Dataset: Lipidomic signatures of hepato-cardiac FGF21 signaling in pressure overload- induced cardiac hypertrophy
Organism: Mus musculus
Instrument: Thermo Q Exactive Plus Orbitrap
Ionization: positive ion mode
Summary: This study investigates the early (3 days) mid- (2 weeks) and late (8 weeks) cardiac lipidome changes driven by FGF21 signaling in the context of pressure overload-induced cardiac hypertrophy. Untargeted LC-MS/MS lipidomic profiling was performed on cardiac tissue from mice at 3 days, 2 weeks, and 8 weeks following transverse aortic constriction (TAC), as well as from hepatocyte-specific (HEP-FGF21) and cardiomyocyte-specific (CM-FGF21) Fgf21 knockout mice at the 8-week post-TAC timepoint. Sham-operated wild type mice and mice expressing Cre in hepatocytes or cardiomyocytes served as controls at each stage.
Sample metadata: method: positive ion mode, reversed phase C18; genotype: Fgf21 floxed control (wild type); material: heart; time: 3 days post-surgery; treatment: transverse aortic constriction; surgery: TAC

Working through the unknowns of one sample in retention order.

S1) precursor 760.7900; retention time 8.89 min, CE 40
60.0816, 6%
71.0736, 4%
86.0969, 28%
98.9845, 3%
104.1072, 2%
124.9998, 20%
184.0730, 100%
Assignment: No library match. No confident formula. Low-mass fragments fit 86.0969 C5H12N+, 60.0816 C3H10N+. The spectrum may be mixed.

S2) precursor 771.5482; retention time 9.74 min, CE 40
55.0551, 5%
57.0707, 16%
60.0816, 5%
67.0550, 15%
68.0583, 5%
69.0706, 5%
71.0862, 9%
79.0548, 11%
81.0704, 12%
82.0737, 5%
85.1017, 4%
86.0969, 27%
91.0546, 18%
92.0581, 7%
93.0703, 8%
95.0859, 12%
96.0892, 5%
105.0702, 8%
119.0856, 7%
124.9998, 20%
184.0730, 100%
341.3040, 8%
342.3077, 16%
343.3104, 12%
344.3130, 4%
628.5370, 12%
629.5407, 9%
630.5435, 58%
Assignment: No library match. No confident formula. Low-mass fragments fit 119.0856 C9H11+, 105.0702 C8H9+, 95.0859 C7H11+, 93.0703 C7H9+, 91.0546 C7H7+, 86.0969 C5H12N+, 81.0704 C6H9+, 79.0548 C6H7+, 71.0862 C5H11+, 69.0706 C5H9+, 67.0550 C5H7+, 60.0816 C3H10N+, 57.0707 C4H9+, 55.0551 C4H7+. The spectrum may be mixed.

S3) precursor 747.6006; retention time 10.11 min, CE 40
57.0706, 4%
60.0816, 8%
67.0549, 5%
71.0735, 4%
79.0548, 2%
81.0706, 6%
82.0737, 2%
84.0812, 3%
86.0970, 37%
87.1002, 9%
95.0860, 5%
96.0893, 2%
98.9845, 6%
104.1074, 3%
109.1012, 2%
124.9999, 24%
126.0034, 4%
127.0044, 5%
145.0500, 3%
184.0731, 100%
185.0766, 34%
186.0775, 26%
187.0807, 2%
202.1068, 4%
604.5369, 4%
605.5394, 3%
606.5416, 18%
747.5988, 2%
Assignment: Tentative composition C41H84N2O7P+. The spectrum may be mixed.
Peak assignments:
60.0816 C3H10N+
67.0549 C5H7+
81.0706 C6H9+
86.0970 C5H12N+
95.0860 C7H11+
98.9845 H4O4P+
124.9999 C2H6O4P+
184.0731 C5H15NO4P+
747.5988 precursor

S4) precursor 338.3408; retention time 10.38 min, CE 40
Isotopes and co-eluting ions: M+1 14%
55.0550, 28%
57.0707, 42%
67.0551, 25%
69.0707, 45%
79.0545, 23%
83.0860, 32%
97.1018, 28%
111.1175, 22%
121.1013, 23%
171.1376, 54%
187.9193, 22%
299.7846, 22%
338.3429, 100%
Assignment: The ion is C22H44NO+. Likely class: Fatty Acyls.
Peak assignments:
55.0550 C4H7+
57.0707 C4H9+
67.0551 C5H7+
69.0707 C5H9+
79.0545 C6H7+
83.0860 C6H11+
97.1018 C7H13+
111.1175 C8H15+
121.1013 C9H13+
338.3429 precursor

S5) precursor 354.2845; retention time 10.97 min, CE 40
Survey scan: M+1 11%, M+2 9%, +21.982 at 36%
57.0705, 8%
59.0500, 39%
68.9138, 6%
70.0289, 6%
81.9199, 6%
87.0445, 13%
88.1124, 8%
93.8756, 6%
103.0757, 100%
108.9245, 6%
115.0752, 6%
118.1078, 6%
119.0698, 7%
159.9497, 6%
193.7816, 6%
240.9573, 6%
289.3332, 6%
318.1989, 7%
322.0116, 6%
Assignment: Ion C17H40NO6+, likely [M+NH4]+ of C17H36O6; structure open. Likely class: Organooxygen compounds.
Chance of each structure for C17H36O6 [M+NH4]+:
CCCCOCCOCCOCOCCOCCOCCCC 0.23
something else 0.77
Peak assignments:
57.0705 C4H9+
59.0500 C3H7O+
87.0445 C4H7O2+
103.0757 C5H11O2+
115.0752 C6H11O2+
119.0698 C5H11O3+

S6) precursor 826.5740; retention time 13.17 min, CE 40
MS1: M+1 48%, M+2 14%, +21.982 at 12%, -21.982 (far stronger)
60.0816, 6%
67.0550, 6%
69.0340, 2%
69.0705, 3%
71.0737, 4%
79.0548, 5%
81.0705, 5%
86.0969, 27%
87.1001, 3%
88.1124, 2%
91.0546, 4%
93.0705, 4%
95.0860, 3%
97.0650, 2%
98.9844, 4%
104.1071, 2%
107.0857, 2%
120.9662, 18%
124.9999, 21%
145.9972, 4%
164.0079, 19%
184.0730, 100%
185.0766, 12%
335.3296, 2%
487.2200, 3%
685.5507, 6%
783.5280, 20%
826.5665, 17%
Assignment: Tentative composition C47H82NNaO7P+. Likely class: Glycerophospholipids.
Peak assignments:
60.0816 C3H10N+
67.0550 C5H7+
79.0548 C6H7+
81.0705 C6H9+
86.0969 C5H12N+
91.0546 C7H7+
164.0079 C2H8NNaO4P+
783.5280 C45H77NaO7P+
826.5665 precursor

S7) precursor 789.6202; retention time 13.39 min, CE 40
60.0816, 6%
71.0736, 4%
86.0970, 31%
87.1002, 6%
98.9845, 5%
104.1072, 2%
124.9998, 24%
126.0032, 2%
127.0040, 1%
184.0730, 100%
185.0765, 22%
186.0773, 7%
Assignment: Likely the lipid PC 36:1 (C44H86NO8P, [M+H]+). The selected precursor is its M+1 isotope peak. The spectrum may be mixed.

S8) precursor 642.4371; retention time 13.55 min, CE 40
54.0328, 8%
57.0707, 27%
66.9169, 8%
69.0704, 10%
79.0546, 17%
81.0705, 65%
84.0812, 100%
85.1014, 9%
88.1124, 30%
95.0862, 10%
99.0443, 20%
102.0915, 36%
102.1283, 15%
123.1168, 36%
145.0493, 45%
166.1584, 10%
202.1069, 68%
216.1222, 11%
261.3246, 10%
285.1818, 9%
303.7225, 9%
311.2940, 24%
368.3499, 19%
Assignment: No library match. No confident formula. Low-mass fragments fit 123.1168 C9H15+, 102.1283 C6H16N+, 95.0862 C7H11+, 88.1124 C5H14N+, 85.1014 C6H13+, 84.0812 C5H10N+, 81.0705 C6H9+, 79.0546 C6H7+, 69.0704 C5H9+, 57.0707 C4H9+. The spectrum may be mixed.
